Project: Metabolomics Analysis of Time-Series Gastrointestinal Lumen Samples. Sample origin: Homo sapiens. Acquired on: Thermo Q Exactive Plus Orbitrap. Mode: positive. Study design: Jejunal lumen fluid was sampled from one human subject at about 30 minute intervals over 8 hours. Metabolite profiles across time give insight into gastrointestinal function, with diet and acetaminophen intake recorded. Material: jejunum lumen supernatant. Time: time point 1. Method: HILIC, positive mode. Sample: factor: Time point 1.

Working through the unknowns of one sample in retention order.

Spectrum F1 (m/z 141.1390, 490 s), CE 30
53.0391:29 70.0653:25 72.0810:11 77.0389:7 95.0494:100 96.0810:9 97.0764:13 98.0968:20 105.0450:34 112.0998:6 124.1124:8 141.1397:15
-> Likely formula C8H16N2 ([M+H]+, ion C8H17N2+). Some main peaks are unassigned, so the spectrum may be mixed. The spectrum may be mixed.

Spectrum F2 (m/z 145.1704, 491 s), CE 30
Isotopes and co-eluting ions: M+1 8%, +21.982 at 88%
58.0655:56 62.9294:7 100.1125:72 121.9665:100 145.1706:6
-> Likely formula C8H20N2 ([M+H]+, ion C8H21N2+). (p = 0.99).
Structure candidates for C8H20N2 [M+H]+, most likely first: 1-N,1-N,3-N,3-N-tetramethylbutane-1,3-diamine, CC(CCN(C)C)N(C)C 12%; 1-N,3-N-diethylbutane-1,3-diamine, CCNCCC(C)NCC 3%; none of these 85%
Peaks: 58.0655: C3H8N+; 100.1125: C6H14N+; 145.1706: C8H21N2+ precursor

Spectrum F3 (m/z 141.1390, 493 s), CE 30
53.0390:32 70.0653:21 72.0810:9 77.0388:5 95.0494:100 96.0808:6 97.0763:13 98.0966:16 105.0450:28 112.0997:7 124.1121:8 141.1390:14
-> Likely formula C8H16N2 ([M+H]+, ion C8H17N2+). Some main peaks are unassigned, so the spectrum may be mixed. The spectrum may be mixed.

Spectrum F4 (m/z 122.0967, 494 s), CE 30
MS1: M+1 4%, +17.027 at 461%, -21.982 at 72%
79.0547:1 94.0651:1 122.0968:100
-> Likely formula C8H11N ([M+H]+, ion C8H12N+). This scan alone may not settle the call. (p = 0.73).
Structure candidates for C8H11N [M+H]+, most likely first: N-ethylaniline, CCNc1ccccc1 26%; 2-Ethylaniline, CCc1ccccc1N 5%; none of these 69%
Peaks: 79.0547: C6H7+; 94.0651: C6H8N+; 122.0968: C8H12N+ precursor

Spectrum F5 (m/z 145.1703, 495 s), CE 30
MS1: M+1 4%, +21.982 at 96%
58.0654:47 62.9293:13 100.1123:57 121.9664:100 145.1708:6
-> Likely formula C8H20N2 ([M+H]+, ion C8H21N2+). Some main peaks are unassigned, so the spectrum may be mixed.

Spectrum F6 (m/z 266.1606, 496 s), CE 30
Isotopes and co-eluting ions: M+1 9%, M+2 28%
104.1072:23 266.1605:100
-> Best ion formula, uncertain: C11H24NO6+. (p = 0.83).
Structure candidates for C11H23NO6 [M+H]+, most likely first: 5-aminopentyl beta-mannopyranoside, NCCCCCOC1OC(CO)C(O)C(O)C1O 5%; CN(C)CCCOC1OC(C(O)CO)C(O)C1O 4%; 2-(hydroxymethyl)-6-(pentan-3-ylamino)oxyoxane-3,4,5-triol, CCC(CC)NOC1OC(CO)C(O)C(O)C1O 4%; CC(C)NCCOC1OC(CO)C(O)C(O)C1O (in silico) 3%; none of these 84%
Peaks: 104.1072: C5H14NO+; 266.1605: C11H24NO6+ precursor

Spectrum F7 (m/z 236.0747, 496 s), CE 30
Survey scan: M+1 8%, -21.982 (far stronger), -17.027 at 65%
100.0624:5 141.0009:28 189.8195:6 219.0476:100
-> Best ion formula, uncertain: C12H14NO2S+. (p = 0.83).
Peaks: 141.0009: C6H5O2S+; 219.0476: C12H11O2S+

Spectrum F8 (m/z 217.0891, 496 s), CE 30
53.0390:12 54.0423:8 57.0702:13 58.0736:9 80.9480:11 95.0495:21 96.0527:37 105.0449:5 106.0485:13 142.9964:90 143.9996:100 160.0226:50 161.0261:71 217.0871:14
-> Reads as magnesium adduct ion (MgC4H16N3O4Na+). (p = 0.55)

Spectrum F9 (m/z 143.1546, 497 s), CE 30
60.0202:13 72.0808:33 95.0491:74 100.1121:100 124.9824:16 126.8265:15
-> Ion formula C8H19N2+; adduct and structure open. This scan alone may not settle the call. (p = 0.97).
Peaks: 72.0808: C4H10N+; 100.1121: C6H14N+

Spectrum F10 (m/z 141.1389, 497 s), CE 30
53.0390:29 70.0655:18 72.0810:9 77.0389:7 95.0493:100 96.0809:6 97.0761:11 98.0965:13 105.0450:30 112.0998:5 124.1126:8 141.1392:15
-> Likely formula C8H16N2 ([M+H]+, ion C8H17N2+). Some main peaks are unassigned, so the spectrum may be mixed. The spectrum may be mixed.

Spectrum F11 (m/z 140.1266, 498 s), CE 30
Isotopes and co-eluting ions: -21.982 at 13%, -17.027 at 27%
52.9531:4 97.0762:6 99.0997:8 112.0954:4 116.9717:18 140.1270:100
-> Mass differences fit C2H4 to 112.0954. No confident formula. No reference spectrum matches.

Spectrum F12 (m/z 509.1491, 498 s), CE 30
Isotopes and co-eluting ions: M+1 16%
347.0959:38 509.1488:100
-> Best ion formula, uncertain: C18H30NaO15+. (p = 0.86).
Structure candidates for C18H30O15 [M+Na]+, most likely first: OCC1OC(OC2C(CO)OC(OC3C4COC(O4)C(O)C3O)C(O)C2O)C(O)C(O)C1O 13%; OCC1OC(CO)(OCC23OCC4OC(CO)(OCC(O2)C(O)C3O)C(O)C4O)C(O)C1O 7%; none of these 80%
Peaks: 347.0959: C12H20NaO10+; 509.1488: C18H30NaO15+ precursor

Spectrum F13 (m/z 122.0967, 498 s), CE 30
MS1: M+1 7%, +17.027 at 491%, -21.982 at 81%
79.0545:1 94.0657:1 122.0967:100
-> Ion formula C8H12N+; adduct and structure open. This scan alone may not settle the call. (p = 0.97).
Structure candidates for C8H11N [M+H]+, most likely first: N-ethylaniline, CCNc1ccccc1 6%; 2-Ethylaniline, CCc1ccccc1N 4%; C=C1C=CN2CCCC12 (in silico) 3%; none of these 87%
Peaks: 79.0545: C6H7+; 94.0657: C6H8N+; 122.0967: C8H12N+ precursor

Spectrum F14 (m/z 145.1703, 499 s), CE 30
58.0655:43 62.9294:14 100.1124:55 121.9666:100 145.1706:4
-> Likely formula C8H20N2 ([M+H]+, ion C8H21N2+). Some main peaks are unassigned, so the spectrum may be mixed. The spectrum may be mixed.

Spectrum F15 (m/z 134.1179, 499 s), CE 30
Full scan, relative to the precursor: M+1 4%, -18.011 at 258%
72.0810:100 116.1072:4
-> Likely formula C6H15NO2 ([M+H]+, ion C6H16NO2+). (p = 0.89).
Peaks: 72.0810: C4H10N+; 116.1072: C6H14NO+

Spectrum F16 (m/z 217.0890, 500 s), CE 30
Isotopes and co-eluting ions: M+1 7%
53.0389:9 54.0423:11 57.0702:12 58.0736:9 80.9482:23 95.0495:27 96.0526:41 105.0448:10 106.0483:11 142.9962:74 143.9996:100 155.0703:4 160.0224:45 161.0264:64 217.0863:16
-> Mass differences fit C4H8 to 161.0264. By mass alone: 95.0495 C6H7O+, 57.0702 C4H9+, 53.0389 C4H5+. No confident formula. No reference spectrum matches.
